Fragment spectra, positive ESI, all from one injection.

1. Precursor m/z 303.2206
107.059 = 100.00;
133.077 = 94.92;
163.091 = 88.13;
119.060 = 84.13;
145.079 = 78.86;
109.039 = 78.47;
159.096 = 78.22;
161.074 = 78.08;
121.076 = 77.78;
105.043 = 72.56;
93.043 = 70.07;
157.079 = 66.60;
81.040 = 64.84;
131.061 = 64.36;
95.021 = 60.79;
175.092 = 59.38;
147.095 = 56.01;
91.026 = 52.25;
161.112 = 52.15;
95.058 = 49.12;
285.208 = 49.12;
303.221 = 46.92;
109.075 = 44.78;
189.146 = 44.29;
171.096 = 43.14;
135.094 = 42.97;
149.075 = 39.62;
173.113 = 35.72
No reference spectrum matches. Formula: undetermined. Neutral losses: H2O to 285.208. Eluted at 0.7 min.

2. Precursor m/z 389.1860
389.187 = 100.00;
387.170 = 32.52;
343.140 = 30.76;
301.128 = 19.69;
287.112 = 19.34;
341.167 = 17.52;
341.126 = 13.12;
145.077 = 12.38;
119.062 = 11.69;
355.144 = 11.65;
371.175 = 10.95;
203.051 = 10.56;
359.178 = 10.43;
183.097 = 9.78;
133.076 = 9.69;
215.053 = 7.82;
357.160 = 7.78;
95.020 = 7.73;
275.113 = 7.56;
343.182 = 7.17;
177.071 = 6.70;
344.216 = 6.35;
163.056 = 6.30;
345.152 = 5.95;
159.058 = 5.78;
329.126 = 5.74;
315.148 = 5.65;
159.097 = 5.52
Ion formula probably C24H25N2O3+. A better scan would help confirm this. Eluted at 0.8 min.

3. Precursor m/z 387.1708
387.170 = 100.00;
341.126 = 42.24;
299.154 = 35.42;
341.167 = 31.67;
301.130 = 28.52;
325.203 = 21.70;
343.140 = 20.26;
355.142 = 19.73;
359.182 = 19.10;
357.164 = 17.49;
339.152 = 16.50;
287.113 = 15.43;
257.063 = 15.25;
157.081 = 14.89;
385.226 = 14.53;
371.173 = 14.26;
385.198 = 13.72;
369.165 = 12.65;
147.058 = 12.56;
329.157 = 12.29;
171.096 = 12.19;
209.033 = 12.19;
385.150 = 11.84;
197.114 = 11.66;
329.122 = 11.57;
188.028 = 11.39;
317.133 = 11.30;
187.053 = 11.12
Ion formula probably C24H23N2O3+. Another ion of the same compound would help confirm this. Eluted at 0.9 min.

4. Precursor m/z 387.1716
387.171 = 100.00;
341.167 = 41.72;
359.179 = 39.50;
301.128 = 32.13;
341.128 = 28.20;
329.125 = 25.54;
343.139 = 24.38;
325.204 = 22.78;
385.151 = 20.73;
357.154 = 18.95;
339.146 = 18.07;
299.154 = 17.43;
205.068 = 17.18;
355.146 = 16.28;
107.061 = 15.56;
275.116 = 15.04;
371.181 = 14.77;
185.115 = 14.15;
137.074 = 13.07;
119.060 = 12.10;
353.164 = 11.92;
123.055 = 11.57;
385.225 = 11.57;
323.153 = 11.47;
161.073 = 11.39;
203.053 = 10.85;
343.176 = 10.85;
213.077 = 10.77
Ion formula probably C24H23N2O3+. Another ion of the same compound would help confirm this. Eluted at 0.9 min.

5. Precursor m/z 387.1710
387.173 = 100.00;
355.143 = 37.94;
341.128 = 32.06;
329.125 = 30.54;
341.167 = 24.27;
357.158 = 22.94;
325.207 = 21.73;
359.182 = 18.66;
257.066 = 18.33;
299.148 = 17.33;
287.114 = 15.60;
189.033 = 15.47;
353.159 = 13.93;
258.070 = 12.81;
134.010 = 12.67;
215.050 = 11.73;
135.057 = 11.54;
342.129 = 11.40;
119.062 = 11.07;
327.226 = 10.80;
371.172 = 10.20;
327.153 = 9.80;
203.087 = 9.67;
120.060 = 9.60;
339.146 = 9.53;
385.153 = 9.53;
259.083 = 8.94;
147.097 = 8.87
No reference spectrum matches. Formula: undetermined. Neutral losses: C2H6O to 341.128. Eluted at 0.9 min.

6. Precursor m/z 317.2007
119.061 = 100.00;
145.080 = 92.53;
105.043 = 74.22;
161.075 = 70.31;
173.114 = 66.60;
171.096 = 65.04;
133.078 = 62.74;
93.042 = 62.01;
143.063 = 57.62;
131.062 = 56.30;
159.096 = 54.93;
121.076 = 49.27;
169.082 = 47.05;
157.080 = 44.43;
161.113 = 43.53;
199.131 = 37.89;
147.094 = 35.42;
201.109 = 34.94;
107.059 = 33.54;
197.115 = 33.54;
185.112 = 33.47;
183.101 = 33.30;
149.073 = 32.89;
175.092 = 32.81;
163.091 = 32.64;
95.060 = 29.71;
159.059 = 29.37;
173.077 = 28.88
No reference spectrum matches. Formula: undetermined. Fragments with one fitting formula: 119.061 C7H7N2+, 95.060 C5H7N2+. Eluted at 1.1 min.

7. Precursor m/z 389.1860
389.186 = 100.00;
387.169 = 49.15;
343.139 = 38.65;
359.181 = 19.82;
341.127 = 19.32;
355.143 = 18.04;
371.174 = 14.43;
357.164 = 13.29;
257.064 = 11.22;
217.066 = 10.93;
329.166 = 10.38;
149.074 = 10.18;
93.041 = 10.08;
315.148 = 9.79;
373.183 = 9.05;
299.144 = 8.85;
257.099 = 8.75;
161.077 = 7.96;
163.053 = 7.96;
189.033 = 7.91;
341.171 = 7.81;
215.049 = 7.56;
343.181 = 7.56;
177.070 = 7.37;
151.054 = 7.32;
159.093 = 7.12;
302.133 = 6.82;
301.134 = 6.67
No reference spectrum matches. Formula: undetermined. Neutral losses: H2O to 371.174, CH2O2 to 343.181. Eluted at 1.1 min.

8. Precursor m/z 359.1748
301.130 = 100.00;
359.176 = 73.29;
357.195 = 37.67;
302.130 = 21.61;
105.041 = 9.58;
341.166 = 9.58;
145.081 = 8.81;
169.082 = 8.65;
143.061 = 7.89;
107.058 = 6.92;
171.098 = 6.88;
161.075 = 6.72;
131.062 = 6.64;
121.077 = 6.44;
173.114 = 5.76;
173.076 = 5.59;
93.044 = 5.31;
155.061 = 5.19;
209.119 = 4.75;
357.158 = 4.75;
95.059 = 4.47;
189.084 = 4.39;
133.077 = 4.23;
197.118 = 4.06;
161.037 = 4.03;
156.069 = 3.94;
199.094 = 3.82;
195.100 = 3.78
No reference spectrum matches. Formula: undetermined. Fragments with one fitting formula: 155.061 C10H7N2+, 143.061 C9H7N2+. Eluted at 1.1 min.

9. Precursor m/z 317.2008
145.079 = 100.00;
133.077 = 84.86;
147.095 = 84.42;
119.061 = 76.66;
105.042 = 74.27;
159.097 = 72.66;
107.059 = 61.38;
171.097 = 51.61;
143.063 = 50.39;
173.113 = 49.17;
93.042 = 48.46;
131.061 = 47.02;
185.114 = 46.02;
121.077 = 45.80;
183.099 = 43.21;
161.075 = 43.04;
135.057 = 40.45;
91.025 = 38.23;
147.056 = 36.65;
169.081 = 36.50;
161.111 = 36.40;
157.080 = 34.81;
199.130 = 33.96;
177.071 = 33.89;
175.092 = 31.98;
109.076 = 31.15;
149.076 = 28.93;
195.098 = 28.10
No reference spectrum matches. Formula: undetermined. Fragments with one fitting formula: 119.061 C7H7N2+, 109.076 C6H9N2+. Eluted at 1.2 min.

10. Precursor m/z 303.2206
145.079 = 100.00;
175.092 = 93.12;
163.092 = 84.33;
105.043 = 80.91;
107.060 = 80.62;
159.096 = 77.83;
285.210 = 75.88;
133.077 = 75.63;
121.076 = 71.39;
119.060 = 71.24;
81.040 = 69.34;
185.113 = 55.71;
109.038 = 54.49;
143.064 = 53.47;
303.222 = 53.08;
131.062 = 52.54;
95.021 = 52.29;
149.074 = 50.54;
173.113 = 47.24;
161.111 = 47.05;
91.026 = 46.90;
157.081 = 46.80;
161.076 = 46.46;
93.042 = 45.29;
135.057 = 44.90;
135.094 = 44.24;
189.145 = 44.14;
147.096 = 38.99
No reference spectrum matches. Formula: undetermined. Neutral losses: H2O to 285.210. Eluted at 1.2 min.

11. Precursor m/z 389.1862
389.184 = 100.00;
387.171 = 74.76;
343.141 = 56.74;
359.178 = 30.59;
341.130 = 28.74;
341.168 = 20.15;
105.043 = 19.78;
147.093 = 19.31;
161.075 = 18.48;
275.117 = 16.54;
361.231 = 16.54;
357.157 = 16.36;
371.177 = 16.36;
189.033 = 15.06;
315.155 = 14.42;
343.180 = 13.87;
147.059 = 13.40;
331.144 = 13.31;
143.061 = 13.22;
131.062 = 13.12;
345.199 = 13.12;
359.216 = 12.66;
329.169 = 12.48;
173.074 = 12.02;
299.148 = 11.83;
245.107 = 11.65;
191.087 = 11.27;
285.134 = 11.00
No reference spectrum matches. Formula: undetermined. Neutral losses: CH2O2 to 343.180. Eluted at 1.2 min.

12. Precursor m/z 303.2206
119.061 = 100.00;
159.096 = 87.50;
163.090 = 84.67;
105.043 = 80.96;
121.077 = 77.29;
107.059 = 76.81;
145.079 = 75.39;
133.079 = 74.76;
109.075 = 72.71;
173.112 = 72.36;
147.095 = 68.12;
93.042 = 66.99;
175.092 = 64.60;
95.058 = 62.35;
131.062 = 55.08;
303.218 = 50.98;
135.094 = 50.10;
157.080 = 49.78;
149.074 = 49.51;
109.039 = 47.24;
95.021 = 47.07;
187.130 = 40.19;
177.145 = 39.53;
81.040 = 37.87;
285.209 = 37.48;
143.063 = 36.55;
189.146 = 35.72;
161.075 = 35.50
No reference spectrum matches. Formula: undetermined. Neutral losses: H2O to 285.209. Eluted at 1.2 min.

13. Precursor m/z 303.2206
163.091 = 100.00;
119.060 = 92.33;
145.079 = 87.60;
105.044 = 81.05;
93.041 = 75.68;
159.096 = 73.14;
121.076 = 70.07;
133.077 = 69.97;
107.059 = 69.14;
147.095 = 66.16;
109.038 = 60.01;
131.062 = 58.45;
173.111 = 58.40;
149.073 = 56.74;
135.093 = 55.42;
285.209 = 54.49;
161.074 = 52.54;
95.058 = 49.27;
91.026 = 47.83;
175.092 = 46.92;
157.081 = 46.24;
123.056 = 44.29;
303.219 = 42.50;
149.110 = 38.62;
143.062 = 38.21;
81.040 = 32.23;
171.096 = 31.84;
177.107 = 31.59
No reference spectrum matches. Formula: undetermined. Neutral losses: H2O to 285.209. Eluted at 1.3 min.

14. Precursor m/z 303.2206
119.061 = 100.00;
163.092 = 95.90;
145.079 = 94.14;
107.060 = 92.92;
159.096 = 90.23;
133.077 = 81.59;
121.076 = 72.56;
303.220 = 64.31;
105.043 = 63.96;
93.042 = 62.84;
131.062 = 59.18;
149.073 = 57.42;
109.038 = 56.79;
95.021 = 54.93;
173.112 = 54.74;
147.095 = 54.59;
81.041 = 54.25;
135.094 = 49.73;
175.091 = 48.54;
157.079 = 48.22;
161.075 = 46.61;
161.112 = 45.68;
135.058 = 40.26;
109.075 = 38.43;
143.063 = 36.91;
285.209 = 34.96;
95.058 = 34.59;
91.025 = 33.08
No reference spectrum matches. Formula: undetermined. Neutral losses: H2O to 285.209. Eluted at 1.3 min.

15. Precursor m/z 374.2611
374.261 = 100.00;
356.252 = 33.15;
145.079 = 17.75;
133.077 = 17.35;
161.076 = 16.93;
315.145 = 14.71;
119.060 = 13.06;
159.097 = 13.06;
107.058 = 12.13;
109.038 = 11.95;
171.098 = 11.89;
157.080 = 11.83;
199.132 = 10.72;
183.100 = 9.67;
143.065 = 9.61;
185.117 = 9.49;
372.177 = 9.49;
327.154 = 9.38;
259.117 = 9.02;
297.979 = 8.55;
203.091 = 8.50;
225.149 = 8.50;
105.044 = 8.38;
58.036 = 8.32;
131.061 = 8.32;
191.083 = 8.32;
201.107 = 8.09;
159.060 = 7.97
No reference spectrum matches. Formula: undetermined. Fragments with one fitting formula: 119.060 C7H7N2+. Eluted at 1.3 min.

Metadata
Species: Sarcophyton glaucum
Instrument: maXis
Latitude and longitude as deposited: 7.08 N, 134.26 E
Setting: Turtle Cove
Method: C18 reverse phase, ESI positive, maXis
Extract: dichloromethane-methanol (1:1)
Material: soft coral crude extract
Strain: S. glaucum clade D
Data set: Sarcophyton coral samples from Palau
Repository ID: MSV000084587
